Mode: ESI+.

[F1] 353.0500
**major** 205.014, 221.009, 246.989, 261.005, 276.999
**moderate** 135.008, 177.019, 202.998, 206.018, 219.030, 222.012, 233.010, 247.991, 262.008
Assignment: Best ion formula, uncertain: C15H13O10+.
Assigned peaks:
  177.019: C9H5O4+
  219.030: C11H7O5+

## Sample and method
Species: Fungi
Instrument: Xevo G2-S QTof
Run details: method: reverse phase C18, positive ESI, Xevo G2-S QTof; extract: ethyl acetate, C18 solid phase extraction; material: fungal culture extract; medium: solid medium
Data set: Metabolomic data of fungi from the Brazilian Amazon
